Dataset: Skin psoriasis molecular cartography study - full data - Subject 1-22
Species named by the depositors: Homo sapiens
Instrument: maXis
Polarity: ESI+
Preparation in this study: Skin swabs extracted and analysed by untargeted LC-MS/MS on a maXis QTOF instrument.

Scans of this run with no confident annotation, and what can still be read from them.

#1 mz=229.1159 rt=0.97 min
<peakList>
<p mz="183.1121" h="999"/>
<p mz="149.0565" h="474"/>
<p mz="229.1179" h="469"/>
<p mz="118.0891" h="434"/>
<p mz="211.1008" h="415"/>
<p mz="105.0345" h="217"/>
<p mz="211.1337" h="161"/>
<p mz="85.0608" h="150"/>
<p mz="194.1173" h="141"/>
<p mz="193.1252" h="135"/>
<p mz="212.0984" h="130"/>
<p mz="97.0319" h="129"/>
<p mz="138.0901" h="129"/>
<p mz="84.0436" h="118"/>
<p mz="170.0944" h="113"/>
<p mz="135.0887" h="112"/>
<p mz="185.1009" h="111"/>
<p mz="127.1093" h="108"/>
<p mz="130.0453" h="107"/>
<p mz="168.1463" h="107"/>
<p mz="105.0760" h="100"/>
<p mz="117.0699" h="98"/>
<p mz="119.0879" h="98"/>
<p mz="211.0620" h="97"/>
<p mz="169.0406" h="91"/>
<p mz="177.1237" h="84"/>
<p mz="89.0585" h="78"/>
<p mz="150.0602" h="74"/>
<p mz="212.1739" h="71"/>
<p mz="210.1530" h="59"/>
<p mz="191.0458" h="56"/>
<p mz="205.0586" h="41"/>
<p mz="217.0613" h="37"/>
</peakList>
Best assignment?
Small ions: 89.0585 C4H9O2+.

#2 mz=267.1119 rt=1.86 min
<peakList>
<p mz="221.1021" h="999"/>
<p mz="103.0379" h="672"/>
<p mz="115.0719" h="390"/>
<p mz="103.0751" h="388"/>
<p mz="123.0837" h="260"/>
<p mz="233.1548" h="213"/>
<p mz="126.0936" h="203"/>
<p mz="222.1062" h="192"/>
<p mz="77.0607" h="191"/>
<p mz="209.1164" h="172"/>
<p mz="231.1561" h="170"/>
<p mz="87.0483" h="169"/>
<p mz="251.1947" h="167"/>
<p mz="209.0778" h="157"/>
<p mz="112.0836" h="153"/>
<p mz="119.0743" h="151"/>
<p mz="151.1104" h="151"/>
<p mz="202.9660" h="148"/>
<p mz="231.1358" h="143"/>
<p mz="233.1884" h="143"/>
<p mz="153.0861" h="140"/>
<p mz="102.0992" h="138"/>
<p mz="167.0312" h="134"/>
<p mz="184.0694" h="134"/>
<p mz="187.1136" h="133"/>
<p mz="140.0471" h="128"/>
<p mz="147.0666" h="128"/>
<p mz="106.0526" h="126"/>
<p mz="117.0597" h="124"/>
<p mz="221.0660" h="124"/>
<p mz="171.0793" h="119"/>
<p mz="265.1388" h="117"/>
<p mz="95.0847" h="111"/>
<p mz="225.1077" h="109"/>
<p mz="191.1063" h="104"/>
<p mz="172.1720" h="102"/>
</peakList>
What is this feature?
Neutral losses: HCl to 231.1358, C2H8NO4P to 126.0936, C6H12O6 to 87.0483. Small ions: 77.0607 C3H9O2+.

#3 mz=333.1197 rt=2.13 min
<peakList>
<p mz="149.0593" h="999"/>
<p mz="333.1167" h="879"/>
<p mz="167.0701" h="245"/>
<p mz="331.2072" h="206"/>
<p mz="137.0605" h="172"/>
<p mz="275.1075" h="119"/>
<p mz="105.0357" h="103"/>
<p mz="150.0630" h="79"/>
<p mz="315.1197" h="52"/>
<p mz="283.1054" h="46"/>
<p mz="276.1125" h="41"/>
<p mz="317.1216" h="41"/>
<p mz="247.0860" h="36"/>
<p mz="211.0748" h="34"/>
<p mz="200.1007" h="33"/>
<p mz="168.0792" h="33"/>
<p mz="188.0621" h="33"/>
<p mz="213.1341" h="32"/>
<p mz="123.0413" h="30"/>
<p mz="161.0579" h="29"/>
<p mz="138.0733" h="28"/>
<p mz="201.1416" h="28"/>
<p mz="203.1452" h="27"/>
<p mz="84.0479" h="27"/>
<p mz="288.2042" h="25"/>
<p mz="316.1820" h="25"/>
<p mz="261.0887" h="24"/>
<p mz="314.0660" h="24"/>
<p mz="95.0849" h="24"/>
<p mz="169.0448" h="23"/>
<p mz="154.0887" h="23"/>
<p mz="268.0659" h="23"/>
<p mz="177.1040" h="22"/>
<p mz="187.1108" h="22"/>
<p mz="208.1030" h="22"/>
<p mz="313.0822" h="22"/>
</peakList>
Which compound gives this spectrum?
Small ions: 137.0605 C8H9O2+. Ranked ion formulas (unconfirmed): C15H17N4O5+ 0.11.

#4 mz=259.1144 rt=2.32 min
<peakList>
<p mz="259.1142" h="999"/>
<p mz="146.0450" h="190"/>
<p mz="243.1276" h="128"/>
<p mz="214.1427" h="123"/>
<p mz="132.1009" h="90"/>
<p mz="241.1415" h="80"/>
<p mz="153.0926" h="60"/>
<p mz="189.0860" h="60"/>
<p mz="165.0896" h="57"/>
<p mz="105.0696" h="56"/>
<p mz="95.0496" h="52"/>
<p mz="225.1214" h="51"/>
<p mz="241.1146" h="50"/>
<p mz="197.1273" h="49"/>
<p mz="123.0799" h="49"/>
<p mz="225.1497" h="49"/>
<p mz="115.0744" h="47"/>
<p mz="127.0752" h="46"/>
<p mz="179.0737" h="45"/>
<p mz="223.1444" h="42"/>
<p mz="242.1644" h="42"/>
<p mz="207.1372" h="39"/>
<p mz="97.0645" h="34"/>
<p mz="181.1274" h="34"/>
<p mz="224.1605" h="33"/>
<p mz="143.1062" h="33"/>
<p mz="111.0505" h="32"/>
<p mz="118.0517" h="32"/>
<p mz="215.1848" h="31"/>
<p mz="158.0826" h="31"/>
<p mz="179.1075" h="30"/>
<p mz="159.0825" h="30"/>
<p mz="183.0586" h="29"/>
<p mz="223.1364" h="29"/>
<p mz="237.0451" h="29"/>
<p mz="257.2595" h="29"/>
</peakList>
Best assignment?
Tentative composition C10H20NaO6+. Another ion of the same compound would help confirm this.

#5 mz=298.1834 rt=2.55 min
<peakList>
<p mz="281.1611" h="999" ion="C12H25O7+ (NH3 lost)"/>
<p mz="193.0811" h="220"/>
<p mz="165.0728" h="208"/>
<p mz="147.0644" h="206" ion="C6H11O4+"/>
<p mz="279.1271" h="205"/>
<p mz="205.1078" h="170" ion="C9H17O5+ (C3H11NO2 lost)"/>
<p mz="202.1096" h="157"/>
<p mz="296.1524" h="154"/>
<p mz="253.1565" h="144"/>
<p mz="205.0853" h="138"/>
<p mz="216.1234" h="138" ion="C10H18NO4+ (C2H10O3 lost)"/>
<p mz="195.1002" h="137" ion="C11H15O3+"/>
<p mz="103.0407" h="135"/>
<p mz="115.0950" h="121"/>
<p mz="123.1160" h="117" ion="C9H15+"/>
<p mz="296.2076" h="114"/>
<p mz="145.0495" h="113" ion="C6H9O4+"/>
<p mz="223.1328" h="112"/>
<p mz="133.0974" h="110"/>
<p mz="109.0659" h="107"/>
<p mz="141.0909" h="104" ion="C8H13O2+"/>
<p mz="183.1728" h="100"/>
<p mz="235.1699" h="96"/>
<p mz="217.1161" h="94"/>
<p mz="119.0876" h="91"/>
<p mz="263.1792" h="91"/>
<p mz="279.2236" h="90"/>
<p mz="280.1221" h="90"/>
<p mz="116.0693" h="88"/>
<p mz="187.0921" h="88"/>
<p mz="147.0821" h="88"/>
<p mz="114.1251" h="87"/>
<p mz="190.1044" h="86"/>
<p mz="101.0954" h="85" ion="C6H13O+"/>
<p mz="163.1112" h="85" ion="C11H15O+"/>
<p mz="199.0963" h="85" ion="C10H15O4+ (C2H13NO3 lost)"/>
</peakList>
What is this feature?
Likely formula C12H24O7 ([M+NH4]+, ion C12H28NO7+). This scan alone may not settle the call. (p = 0.78)

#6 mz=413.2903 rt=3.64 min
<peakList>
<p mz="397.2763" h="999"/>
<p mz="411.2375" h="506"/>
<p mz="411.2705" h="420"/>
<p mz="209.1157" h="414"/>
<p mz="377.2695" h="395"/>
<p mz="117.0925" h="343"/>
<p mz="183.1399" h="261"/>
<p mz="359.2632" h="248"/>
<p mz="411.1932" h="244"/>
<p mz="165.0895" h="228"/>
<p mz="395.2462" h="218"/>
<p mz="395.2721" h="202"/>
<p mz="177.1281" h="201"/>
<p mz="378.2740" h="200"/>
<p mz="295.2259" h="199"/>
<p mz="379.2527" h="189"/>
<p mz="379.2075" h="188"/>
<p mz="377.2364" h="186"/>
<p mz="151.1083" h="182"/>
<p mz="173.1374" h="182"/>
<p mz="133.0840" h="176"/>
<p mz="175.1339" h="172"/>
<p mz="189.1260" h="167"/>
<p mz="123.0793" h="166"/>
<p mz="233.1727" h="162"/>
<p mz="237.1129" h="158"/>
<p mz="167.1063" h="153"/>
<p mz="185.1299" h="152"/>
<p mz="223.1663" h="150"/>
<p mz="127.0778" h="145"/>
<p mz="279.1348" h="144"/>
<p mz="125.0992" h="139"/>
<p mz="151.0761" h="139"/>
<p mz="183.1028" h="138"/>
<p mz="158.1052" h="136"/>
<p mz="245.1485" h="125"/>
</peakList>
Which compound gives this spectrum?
Neutral losses: 2 H2O to 377.2695.

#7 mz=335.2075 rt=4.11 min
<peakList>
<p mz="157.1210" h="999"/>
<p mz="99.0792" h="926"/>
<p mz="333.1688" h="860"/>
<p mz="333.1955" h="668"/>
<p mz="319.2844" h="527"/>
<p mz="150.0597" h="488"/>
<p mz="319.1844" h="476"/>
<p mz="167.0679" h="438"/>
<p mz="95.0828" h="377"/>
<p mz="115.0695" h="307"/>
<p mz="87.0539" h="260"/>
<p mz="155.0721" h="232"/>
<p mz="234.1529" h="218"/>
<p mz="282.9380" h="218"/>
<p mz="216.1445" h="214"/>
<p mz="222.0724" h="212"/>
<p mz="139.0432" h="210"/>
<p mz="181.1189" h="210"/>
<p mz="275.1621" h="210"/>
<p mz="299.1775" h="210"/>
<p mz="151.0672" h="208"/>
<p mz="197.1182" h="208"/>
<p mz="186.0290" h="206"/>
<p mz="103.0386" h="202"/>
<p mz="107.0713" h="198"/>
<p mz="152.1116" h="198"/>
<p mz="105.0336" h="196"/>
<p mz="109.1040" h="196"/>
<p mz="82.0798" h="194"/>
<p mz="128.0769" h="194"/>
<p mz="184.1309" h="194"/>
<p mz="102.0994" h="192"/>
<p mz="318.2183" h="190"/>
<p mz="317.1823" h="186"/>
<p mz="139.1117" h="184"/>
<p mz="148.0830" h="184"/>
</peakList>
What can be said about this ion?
Tentative composition C16H31O7+. This scan alone may not settle the call.

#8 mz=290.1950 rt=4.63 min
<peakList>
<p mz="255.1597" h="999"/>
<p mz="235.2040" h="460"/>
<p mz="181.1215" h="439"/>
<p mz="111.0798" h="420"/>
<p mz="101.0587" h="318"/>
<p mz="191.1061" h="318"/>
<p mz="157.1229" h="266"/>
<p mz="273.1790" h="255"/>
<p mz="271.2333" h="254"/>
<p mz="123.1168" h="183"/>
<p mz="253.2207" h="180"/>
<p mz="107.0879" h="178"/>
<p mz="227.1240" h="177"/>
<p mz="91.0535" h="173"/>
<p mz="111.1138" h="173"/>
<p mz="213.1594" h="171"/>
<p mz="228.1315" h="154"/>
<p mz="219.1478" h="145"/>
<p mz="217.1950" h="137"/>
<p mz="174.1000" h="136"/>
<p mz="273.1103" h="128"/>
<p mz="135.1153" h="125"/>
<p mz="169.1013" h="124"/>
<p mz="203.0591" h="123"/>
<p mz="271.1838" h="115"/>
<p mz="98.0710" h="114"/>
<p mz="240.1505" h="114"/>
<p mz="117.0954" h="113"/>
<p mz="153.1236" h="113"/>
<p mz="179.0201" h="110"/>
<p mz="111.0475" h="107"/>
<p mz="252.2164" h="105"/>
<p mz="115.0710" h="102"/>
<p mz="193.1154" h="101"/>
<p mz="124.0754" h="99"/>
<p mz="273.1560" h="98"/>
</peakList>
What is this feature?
Tentative composition C14H28NO5+. Another ion of the same compound would help confirm this. Some main peaks are unassigned, so the spectrum may be mixed.

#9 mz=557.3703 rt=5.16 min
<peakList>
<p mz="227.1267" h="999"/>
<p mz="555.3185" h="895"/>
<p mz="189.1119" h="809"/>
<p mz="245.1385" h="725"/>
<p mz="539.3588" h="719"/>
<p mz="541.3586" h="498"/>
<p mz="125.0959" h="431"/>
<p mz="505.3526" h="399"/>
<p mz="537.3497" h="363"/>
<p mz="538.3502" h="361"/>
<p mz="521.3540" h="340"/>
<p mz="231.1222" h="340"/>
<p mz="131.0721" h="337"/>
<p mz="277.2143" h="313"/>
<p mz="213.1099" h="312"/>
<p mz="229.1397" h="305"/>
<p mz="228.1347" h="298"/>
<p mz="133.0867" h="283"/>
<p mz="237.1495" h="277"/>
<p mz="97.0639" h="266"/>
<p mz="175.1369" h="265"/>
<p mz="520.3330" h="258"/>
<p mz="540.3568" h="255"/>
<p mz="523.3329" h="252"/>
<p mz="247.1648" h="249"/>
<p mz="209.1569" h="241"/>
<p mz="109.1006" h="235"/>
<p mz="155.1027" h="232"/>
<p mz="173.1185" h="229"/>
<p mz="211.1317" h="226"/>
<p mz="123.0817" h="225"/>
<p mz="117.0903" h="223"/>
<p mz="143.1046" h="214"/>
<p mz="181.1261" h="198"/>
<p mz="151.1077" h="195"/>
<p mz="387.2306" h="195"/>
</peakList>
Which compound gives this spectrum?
Neutral losses: H2O to 539.3588. Small ions: 109.1006 C8H13+.

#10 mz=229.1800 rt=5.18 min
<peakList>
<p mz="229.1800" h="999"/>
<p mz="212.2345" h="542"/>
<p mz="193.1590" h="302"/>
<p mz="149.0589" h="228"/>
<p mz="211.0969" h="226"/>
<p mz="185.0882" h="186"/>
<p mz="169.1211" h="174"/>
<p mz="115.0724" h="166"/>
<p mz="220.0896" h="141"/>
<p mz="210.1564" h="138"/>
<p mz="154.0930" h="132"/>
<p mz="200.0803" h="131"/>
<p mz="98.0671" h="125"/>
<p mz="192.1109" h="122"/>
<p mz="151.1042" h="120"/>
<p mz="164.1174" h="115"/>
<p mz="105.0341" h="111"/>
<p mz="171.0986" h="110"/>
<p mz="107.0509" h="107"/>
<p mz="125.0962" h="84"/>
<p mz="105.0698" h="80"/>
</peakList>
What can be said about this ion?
Neutral losses: 2 H2O to 193.1590.

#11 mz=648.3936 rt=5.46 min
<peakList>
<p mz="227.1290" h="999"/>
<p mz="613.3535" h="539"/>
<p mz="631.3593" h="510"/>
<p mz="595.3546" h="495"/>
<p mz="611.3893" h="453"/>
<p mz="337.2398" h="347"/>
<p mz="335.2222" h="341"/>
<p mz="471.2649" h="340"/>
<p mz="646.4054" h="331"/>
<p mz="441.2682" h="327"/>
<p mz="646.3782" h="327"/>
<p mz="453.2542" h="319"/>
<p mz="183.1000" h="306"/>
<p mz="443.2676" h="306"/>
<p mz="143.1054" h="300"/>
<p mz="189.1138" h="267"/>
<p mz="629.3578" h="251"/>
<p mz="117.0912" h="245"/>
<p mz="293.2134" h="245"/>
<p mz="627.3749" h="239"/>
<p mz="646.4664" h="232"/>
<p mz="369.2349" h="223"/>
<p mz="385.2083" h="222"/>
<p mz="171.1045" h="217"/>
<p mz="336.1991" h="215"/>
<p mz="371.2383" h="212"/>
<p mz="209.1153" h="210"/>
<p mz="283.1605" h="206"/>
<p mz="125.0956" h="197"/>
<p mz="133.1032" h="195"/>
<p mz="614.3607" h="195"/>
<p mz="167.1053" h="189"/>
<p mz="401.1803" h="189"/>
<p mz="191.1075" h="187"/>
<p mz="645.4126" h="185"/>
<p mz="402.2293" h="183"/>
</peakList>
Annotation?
Neutral losses: H2O + NH3 to 613.3535. Ranked ion formulas (unconfirmed): C32H58NO12+ 0.14.

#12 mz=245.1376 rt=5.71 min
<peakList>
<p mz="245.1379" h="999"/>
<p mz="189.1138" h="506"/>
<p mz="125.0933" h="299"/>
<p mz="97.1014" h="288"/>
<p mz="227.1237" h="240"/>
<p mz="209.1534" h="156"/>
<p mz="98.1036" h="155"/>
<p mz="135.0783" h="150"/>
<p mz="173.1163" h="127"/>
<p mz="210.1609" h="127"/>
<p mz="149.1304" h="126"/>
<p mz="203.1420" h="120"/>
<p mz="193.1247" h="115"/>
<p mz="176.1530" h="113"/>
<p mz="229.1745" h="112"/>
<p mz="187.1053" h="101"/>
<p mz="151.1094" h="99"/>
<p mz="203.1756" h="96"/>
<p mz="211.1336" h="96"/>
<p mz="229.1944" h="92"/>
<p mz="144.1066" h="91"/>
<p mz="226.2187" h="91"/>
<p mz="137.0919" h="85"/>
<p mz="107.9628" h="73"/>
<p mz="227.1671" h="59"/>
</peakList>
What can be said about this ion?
Tentative composition C12H21O5+.

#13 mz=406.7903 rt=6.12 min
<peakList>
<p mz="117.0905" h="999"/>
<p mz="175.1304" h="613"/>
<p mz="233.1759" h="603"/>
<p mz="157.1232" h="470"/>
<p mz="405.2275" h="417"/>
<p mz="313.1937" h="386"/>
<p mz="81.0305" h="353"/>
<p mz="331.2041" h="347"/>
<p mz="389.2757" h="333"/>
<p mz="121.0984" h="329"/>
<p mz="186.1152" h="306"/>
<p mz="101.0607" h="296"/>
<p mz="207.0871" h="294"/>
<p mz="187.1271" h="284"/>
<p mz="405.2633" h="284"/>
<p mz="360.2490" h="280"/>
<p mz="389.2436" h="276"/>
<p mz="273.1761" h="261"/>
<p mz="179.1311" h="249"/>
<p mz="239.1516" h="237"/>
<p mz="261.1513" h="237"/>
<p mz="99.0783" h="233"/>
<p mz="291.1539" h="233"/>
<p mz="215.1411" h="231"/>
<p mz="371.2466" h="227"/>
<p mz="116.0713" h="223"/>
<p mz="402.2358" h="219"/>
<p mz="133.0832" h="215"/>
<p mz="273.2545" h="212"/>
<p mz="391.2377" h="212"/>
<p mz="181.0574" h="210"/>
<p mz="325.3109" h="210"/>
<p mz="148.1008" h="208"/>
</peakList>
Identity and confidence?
Small ions: 157.1232 C9H17O2+, 116.0713 C5H10NO2+, 101.0607 C5H9O2+.

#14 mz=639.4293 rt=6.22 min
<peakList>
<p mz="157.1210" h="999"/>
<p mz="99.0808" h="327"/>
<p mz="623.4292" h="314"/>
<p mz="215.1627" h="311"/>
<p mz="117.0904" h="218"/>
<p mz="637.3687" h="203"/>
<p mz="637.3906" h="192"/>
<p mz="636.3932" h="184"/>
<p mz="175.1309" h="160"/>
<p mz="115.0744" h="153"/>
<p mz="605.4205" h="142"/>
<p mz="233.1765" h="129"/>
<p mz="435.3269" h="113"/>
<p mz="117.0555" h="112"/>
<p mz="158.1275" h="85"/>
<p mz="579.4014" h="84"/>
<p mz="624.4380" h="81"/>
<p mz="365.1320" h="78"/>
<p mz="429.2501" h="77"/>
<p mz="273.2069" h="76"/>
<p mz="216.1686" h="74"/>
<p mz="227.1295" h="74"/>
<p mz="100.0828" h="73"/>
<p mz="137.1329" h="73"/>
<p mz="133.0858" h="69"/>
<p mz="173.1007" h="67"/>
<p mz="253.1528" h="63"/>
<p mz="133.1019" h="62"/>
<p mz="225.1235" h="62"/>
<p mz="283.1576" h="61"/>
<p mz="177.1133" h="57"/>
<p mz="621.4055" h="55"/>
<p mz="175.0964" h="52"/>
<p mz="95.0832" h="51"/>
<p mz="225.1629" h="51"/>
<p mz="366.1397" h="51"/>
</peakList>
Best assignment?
Small ions: 158.1275 C7H16N3O+, 137.1329 C10H17+, 133.1019 C10H13+.
